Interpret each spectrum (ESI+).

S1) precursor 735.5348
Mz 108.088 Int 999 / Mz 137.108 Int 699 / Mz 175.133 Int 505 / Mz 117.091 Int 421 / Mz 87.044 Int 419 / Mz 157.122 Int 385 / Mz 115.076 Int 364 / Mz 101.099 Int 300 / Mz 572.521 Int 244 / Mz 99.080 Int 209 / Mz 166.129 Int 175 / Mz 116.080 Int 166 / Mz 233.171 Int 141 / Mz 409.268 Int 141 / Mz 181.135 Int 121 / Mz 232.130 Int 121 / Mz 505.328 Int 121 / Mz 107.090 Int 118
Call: Low-mass fragments fit 137.108 C8H13N2+, 115.076 C6H11O2+, 87.044 C4H7O2+. No confident formula. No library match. Observed at 8.2 min.

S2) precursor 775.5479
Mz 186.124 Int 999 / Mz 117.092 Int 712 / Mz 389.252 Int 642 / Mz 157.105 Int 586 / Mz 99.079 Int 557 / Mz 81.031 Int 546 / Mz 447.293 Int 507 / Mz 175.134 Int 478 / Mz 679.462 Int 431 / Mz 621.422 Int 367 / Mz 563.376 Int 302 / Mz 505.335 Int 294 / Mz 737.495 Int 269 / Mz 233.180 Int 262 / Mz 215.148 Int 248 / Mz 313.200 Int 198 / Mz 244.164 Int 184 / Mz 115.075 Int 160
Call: No confident formula. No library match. Observed at 8.4 min.

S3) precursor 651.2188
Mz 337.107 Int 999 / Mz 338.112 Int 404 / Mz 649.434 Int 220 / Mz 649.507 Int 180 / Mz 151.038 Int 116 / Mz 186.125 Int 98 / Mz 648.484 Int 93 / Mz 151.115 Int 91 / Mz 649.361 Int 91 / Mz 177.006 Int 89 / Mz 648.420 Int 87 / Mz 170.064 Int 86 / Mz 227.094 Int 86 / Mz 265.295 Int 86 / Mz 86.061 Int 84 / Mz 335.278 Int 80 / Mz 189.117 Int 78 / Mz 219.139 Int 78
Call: Tentative composition C36H36NaO10+. This scan alone may not settle the call. Estimated probability 0.81. Observed at 8.5 min.
Peaks: m/z 151.038 C6H8NaO3+; m/z 219.139 C14H19O2+

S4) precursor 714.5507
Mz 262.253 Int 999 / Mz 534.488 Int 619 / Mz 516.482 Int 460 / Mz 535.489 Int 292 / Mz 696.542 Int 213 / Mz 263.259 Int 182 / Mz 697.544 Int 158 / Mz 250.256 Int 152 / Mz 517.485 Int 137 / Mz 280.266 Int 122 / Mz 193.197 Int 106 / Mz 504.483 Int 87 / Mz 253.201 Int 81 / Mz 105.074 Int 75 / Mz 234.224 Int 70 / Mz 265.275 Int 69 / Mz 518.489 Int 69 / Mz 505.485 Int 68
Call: Tentatively the lipid HexCer 34:2;O3 (C40H75NO9, [M+H]+). Estimated probability 0.50. Observed at 8.2 min.
Peaks: m/z 234.224 C16H28N+; m/z 262.253 C18H32N+; m/z 280.266 C18H34NO+; m/z 516.482 C34H62NO2+; m/z 534.488 C34H64NO3+; m/z 696.542 C40H74NO8+ loss of H2O

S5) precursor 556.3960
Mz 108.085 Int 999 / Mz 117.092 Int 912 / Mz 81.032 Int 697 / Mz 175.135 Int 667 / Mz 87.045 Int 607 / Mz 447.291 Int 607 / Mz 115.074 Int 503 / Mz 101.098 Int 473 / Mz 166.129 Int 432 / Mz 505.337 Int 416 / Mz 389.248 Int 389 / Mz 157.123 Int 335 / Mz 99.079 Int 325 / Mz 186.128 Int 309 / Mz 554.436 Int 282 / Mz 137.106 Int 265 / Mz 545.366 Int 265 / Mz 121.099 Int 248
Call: Low-mass fragments fit 157.123 C9H17O2+, 117.092 C6H13O2+, 87.045 C4H7O2+. No confident formula. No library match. Observed at 8.9 min.

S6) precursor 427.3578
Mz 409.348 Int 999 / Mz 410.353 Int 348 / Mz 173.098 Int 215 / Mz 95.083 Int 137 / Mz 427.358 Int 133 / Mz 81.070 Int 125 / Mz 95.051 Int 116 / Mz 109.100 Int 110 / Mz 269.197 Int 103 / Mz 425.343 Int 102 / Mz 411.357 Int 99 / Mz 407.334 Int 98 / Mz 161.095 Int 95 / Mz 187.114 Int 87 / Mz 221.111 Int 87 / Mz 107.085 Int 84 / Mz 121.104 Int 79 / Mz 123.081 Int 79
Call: C29H47O2+; most likely C29H46O2 as [M+H]+. No structure assigned. Class: Steroids and steroid derivatives. Estimated probability 0.84. Observed at 8.5 min.
Peaks: m/z 81.070 C6H9+; m/z 107.085 C8H11+; m/z 109.100 C8H13+; m/z 123.081 C8H11O+; m/z 161.095 C11H13O+; m/z 409.348 C29H45O+ loss of H2O; m/z 427.358 precursor

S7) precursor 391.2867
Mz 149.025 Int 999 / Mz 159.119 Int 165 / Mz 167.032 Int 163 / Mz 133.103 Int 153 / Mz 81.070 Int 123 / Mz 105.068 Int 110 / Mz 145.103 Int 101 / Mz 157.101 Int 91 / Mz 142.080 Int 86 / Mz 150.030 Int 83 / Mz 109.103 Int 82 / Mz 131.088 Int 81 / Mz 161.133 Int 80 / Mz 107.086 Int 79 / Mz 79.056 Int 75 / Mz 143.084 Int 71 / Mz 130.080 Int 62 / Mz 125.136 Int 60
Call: C24H39O4+; most likely C24H38O4 as [M+H]+. No structure assigned. Estimated probability 0.72. Observed at 8.2 min.
Chance of each structure for C24H38O4 [M+H]+: CCCCCCC(C)OC(=O)c1ccccc1C(=O)OC(C)CCCCCC (13%); CCCOC(=O)OC1CCC2C3CCC4CC(OC)C=CC4(C)C3CCC12C (4%); CCCCOC(=O)OC1CCC2C3CCC4CC(O)C=CC4(C)C3CCC12C (4%); not listed (79%)
Peaks: m/z 81.070 C6H9+; m/z 107.086 C8H11+; m/z 149.025 C8H5O3+; m/z 157.101 C12H13+; m/z 161.133 C12H17+

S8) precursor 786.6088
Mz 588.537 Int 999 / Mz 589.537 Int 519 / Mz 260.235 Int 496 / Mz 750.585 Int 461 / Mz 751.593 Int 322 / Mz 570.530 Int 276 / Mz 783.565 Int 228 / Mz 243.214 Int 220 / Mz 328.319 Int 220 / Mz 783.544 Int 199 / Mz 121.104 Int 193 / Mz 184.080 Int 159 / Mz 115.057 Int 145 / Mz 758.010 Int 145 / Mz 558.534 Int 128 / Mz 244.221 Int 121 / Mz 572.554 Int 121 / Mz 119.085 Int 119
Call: Neutral losses: 2 H2O to 750.585. No confident formula. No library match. Observed at 8.3 min.

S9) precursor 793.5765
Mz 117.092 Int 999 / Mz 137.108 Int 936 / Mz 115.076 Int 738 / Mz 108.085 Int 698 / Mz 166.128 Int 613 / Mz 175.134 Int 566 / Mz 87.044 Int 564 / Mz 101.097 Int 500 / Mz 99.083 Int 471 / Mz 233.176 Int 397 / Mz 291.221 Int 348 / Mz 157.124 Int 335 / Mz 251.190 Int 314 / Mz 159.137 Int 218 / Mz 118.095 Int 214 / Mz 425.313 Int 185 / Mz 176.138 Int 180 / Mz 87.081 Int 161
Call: Low-mass fragments fit 157.124 C9H17O2+, 137.108 C8H13N2+, 117.092 C6H13O2+, 101.097 C6H13O+, 87.044 C4H7O2+. No confident formula. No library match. Observed at 8.6 min.

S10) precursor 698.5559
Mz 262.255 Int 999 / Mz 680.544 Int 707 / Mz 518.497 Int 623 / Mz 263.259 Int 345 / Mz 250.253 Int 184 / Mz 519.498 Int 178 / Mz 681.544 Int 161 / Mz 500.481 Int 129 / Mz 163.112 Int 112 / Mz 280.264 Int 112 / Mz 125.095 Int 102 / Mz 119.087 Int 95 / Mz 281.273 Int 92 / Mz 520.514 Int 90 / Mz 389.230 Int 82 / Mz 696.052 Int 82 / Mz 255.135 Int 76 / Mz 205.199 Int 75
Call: Tentatively the lipid HexCer 34:2;O2 (C40H75NO8, [M+H]+). Estimated probability 0.55. Observed at 8.5 min.
Peaks: m/z 119.087 C9H11+; m/z 163.112 C11H15O+; m/z 250.253 C17H32N+; m/z 262.255 C18H32N+; m/z 280.264 C18H34NO+; m/z 500.481 C34H62NO+; m/z 518.497 C34H64NO2+; m/z 680.544 C40H74NO7+ loss of H2O

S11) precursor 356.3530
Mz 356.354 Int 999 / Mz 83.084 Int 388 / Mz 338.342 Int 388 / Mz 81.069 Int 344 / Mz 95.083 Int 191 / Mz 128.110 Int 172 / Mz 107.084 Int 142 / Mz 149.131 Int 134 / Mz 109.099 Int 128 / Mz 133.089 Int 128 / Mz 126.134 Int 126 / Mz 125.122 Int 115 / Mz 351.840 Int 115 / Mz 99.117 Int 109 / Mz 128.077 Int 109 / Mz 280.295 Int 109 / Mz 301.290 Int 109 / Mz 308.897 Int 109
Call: Composition C22H46NO2+; not identified further. Observed at 8.1 min.

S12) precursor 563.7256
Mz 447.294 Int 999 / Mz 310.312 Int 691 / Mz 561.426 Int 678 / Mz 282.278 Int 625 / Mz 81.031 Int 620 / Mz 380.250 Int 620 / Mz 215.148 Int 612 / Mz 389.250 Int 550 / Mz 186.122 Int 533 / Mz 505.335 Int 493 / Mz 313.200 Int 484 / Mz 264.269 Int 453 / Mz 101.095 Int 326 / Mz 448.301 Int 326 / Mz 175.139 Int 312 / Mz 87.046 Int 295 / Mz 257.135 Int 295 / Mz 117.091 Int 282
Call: No confident formula. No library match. Observed at 8.9 min.

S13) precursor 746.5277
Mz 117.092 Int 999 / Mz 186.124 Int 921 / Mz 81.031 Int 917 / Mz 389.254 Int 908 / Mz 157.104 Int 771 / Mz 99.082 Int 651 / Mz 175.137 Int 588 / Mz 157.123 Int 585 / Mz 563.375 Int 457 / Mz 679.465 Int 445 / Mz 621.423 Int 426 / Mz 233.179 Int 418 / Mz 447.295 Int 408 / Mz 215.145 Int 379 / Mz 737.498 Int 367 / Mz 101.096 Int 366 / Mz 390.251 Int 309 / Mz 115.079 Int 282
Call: Low-mass fragments fit 117.092 C6H13O2+, 99.082 C6H11O+. No confident formula. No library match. Observed at 8.2 min.

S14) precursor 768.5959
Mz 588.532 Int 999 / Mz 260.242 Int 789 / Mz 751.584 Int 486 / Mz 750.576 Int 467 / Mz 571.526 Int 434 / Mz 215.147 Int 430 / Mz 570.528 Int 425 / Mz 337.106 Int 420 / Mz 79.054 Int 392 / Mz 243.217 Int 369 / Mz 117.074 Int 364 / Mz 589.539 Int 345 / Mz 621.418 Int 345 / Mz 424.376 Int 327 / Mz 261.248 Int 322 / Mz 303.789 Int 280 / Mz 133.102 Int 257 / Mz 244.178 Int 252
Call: Neutral losses: C6H12O6 to 588.532. Low-mass fragments fit 133.102 C10H13+, 79.054 C6H7+. No confident formula. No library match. Observed at 8.3 min.

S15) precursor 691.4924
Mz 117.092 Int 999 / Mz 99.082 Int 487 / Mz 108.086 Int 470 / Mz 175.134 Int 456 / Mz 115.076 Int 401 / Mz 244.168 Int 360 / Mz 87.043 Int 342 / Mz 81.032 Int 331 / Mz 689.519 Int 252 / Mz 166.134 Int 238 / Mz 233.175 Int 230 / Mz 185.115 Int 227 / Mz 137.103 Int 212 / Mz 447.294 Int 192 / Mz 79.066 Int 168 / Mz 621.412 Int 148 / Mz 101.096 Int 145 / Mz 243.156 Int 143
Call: Low-mass fragments fit 117.092 C6H13O2+, 87.043 C4H7O2+. No confident formula. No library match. Observed at 8.9 min.

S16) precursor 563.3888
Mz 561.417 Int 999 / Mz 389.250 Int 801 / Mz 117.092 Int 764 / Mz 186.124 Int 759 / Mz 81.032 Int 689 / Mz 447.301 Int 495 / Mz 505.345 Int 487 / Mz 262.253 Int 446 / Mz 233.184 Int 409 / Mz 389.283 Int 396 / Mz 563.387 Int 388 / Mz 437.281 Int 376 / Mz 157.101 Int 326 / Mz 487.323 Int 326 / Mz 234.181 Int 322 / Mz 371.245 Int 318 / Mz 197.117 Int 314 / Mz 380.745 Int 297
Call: Low-mass fragments fit 117.092 C6H13O2+. No confident formula. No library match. Observed at 8.9 min.

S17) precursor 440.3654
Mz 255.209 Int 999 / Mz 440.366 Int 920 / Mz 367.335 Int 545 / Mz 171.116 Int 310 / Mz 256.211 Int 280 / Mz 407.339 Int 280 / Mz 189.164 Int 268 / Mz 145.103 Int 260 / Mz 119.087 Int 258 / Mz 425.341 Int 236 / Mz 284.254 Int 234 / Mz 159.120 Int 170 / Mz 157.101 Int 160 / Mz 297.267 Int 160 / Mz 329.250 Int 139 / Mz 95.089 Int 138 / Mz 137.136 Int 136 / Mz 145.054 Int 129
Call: Low-mass fragments fit 119.087 C9H11+. No confident formula. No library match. Observed at 8.9 min.

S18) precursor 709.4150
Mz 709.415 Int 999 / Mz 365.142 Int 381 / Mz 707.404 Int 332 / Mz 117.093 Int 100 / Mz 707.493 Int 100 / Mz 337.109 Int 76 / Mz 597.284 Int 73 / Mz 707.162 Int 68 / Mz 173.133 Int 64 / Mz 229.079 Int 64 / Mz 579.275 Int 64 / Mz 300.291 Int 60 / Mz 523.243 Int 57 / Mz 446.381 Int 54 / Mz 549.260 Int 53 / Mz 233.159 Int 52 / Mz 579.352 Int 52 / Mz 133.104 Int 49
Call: Low-mass fragments fit 173.133 C13H17+. No confident formula. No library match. Observed at 8.2 min.

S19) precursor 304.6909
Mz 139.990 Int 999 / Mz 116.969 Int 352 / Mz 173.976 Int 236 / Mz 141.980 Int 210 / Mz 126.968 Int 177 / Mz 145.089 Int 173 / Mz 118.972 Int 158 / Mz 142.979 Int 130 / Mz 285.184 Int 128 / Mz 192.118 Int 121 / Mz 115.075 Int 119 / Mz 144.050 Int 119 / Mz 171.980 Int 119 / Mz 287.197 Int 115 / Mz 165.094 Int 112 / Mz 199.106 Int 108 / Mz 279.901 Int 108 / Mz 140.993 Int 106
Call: No confident formula. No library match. Observed at 8.3 min.

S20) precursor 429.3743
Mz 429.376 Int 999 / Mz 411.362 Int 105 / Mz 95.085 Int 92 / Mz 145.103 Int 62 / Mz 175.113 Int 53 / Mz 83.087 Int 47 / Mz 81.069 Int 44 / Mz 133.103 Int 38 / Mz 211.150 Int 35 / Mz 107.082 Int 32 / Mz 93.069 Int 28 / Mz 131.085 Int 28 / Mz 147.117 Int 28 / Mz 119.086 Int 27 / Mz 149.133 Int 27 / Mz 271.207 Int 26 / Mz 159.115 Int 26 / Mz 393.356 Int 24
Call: C29H49O2+; most likely C29H48O2 as [M+H]+. No structure assigned. Estimated probability 0.84. Observed at 8.3 min.
Chance of each structure for C29H48O2 [M+H]+: Stigmastane-3,6-dione, CCC(CCC(C)C1CCC2C3CC(=O)C4CC(=O)CCC4(C)C3CCC12C)C(C)C (26%); CCC(CCC(C)C1CCC2C3C(=O)C=C4CC(O)CCC4(C)C3CCC12C)C(C)C (20%); CCC(CCC(C)C1CCC2C3CC(=O)C4(O)C=CCCC4(C)C3CCC12C)C(C)C (5%); not listed (49%)
Peaks: m/z 81.069 C6H9+; m/z 83.087 C6H11+; m/z 93.069 C7H9+; m/z 95.085 C7H11+; m/z 119.086 C9H11+; m/z 131.085 C10H11+; m/z 133.103 C10H13+; m/z 147.117 C11H15+; m/z 149.133 C11H17+; m/z 175.113 C12H15O+; m/z 211.150 C16H19+; m/z 271.207 C19H27O+; m/z 411.362 C29H47O+ loss of H2O; m/z 429.376 precursor

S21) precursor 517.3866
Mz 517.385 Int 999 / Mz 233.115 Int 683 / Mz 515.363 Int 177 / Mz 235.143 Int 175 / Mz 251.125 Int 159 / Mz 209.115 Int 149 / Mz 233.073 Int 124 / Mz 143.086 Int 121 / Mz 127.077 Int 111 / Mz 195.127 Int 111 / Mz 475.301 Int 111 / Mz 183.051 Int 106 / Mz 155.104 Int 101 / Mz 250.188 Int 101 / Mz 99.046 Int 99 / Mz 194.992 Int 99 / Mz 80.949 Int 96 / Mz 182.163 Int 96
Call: Low-mass fragments fit 143.086 C11H11+. No confident formula. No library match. Observed at 8.7 min.

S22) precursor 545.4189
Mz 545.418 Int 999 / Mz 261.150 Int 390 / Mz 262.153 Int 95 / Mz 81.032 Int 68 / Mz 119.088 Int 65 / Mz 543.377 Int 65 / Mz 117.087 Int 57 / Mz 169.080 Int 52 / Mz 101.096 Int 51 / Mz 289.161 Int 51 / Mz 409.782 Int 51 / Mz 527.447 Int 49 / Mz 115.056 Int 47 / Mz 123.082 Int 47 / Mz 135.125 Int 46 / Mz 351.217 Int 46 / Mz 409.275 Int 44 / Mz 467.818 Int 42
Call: Low-mass fragments fit 123.082 C8H11O+. No confident formula. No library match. Observed at 8.8 min.

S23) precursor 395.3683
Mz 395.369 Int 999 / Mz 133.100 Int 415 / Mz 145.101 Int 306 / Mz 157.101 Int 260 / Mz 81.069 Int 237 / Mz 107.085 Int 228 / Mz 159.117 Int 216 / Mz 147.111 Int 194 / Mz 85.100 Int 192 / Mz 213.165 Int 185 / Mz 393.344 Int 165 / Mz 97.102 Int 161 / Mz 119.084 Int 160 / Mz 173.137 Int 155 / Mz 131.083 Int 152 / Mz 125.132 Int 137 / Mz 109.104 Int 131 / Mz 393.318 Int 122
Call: Composition C29H47+; not identified further. Observed at 8.9 min.

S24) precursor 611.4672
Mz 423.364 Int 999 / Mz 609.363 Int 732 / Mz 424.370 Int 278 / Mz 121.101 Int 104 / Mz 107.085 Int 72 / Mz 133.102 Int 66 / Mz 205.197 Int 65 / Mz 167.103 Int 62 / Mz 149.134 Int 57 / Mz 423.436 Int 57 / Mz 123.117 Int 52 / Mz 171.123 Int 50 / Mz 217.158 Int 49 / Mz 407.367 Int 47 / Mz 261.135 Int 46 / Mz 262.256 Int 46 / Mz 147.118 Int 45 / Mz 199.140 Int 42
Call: Tentative composition C39H63O5+. Estimated probability 0.59. Observed at 8.5 min.
Peaks: m/z 107.085 C8H11+; m/z 121.101 C9H13+; m/z 123.117 C9H15+; m/z 133.102 C10H13+; m/z 147.118 C11H15+; m/z 217.158 C15H21O+; m/z 407.367 C30H47+; m/z 423.364 C30H47O+

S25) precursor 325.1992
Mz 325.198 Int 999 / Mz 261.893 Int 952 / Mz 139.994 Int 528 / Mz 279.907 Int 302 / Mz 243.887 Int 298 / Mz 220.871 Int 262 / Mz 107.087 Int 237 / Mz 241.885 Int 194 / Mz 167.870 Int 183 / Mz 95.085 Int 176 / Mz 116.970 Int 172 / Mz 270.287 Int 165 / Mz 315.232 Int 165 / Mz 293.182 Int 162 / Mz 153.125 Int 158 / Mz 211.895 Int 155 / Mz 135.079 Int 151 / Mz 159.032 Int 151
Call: Low-mass fragments fit 107.087 C8H11+. No confident formula. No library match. Observed at 8.4 min.

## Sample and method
Organism: Homo sapiens
Mass spectrometer: maXis
Study design: Fecal metabolomics of infants sampled at two time points, with some infants classed by rotavirus vaccine response. The design allows comparison of time points and of responders versus non-responders.
Sample: recent antibiotic use: <1 week; material: stool; extract: ethanol extraction
Project: CMI - UVA Fecal Metabolomics 10.11.2018
Keywords: CMI, GNPS, Fecal, Metabolomics
